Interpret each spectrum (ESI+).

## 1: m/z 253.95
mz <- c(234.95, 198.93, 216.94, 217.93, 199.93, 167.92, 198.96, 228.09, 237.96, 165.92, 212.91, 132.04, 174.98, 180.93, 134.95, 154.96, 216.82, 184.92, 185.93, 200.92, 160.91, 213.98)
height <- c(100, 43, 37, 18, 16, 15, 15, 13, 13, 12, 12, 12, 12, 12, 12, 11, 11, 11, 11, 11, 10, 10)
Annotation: Reads as inorganic or metal-containing ion. (p = 0.65). tR 1.3 min.

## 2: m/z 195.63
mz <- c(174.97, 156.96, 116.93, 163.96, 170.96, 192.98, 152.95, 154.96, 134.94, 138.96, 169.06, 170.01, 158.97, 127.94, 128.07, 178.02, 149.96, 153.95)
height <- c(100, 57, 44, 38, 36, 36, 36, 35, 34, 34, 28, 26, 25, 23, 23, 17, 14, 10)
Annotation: Reads as inorganic or metal-containing ion. (p = 0.65). tR 1.8 min.

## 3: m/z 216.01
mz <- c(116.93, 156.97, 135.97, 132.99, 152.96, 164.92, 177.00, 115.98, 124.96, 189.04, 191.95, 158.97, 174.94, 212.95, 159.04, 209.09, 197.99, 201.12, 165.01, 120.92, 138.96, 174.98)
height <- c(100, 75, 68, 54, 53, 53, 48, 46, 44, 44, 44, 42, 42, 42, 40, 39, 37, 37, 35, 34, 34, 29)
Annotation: Reads as inorganic or metal-containing ion. (p = 0.65). tR 2.2 min.

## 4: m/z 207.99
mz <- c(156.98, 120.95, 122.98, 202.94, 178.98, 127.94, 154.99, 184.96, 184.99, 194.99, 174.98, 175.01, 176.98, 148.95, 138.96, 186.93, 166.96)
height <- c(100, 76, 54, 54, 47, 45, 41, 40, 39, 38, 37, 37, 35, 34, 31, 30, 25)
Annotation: Reads as inorganic or metal-containing ion. (p = 0.65). tR 3.1 min.

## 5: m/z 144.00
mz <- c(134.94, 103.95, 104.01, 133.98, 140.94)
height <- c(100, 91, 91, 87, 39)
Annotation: Reads as inorganic or metal-containing ion. (p = 0.65). tR 4.9 min.

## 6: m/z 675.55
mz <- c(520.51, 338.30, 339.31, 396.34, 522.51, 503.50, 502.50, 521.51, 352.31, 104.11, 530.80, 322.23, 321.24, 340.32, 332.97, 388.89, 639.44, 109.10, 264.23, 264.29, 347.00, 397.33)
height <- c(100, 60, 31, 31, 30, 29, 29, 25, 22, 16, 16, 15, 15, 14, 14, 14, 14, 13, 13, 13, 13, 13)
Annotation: Ion formula probably C37H76N2O6P+. A better scan would help confirm this. (p = 0.69). tR 6.0 min.
Chance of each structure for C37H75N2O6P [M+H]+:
CCCCCCCCCCCCCC=CC(O)C(COP(=O)(O)OCCNC)NC(=O)CCCCCCCCCCCCCCC: 12%
not listed: 88%

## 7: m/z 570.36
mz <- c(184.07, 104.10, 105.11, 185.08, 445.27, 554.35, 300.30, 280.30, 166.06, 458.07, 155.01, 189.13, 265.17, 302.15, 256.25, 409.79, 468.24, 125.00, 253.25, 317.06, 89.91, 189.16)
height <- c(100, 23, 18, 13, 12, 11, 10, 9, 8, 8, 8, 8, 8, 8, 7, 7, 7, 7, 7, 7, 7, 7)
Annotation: Ion formula probably C30H53NO7P+. Class: Glycerophospholipids. (p = 0.75). tR 6.3 min.

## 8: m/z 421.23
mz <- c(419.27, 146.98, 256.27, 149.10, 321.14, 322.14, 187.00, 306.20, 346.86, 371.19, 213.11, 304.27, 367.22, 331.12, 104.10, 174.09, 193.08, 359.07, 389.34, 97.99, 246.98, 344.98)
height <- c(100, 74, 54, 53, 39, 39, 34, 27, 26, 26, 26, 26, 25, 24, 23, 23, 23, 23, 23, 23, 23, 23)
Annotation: Ion formula probably C18H39NaO7P+. A better scan would help confirm this. tR 6.5 min.

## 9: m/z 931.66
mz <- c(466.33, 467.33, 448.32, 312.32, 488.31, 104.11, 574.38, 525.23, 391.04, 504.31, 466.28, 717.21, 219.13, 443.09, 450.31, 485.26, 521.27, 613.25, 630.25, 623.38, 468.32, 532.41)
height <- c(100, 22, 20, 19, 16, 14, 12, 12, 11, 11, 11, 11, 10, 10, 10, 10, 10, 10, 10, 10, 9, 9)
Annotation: Ion formula probably C53H92N2O9P+. tR 7.0 min.

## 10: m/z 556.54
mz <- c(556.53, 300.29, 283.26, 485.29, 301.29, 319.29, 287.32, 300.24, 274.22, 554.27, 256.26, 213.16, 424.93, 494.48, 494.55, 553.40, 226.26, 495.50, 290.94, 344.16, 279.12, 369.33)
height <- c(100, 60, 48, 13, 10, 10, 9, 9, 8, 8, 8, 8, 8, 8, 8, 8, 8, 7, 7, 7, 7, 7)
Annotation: Ion formula probably C34H70NO4+. A better scan would help confirm this. tR 8.6 min.

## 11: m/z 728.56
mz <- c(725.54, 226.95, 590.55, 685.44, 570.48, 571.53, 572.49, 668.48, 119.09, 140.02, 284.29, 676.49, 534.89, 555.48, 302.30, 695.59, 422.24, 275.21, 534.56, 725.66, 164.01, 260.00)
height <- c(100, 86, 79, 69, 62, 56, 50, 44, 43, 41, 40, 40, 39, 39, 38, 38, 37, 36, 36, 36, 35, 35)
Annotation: Ion formula probably C41H79NO7P+. A better scan would help confirm this. tR 9.9 min.

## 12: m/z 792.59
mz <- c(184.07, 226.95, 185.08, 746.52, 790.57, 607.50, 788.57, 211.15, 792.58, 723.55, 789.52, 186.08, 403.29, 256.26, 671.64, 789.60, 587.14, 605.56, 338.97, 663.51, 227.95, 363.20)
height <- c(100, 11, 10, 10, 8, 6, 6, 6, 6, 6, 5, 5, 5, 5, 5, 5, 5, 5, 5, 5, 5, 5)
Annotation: A weak lead: PC O-38:6, C46H82NO7P, [M+H]+. (p = 0.58). tR 10.0 min.

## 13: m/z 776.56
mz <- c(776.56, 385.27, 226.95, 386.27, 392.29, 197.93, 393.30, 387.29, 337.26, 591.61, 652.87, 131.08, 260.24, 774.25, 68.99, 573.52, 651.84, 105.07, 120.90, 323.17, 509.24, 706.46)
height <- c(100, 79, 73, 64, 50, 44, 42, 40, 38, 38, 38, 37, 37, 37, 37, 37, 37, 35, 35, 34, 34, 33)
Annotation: Ion formula probably C45H79NO7P+. tR 11.4 min.

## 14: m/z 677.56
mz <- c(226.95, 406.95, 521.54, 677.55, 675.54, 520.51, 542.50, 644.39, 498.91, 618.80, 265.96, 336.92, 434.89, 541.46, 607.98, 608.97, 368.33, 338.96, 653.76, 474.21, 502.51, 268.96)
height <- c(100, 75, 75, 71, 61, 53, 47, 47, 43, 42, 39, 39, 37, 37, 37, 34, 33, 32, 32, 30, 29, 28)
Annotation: Reads as inorganic or metal-containing ion. (p = 0.65). tR 13.0 min.

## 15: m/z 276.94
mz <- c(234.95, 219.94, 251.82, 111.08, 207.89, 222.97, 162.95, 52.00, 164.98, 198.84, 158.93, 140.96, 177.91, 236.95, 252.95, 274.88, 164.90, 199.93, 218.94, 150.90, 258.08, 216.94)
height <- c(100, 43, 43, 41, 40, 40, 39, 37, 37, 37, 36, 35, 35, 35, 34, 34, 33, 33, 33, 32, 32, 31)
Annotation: Reads as inorganic or metal-containing ion. (p = 0.65). tR 13.4 min.

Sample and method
Study organism: Bryozoan and Tunicates
MS platform: maXis
Preparation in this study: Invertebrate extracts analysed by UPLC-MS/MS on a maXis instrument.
Study design: Extracts of bryozoan and tunicate invertebrates from a reef were profiled by UPLC-MS/MS for molecular networking.
Material: invertebrate extract (bryozoan or tunicate)
Method: UPLC-MS/MS, maXis
Data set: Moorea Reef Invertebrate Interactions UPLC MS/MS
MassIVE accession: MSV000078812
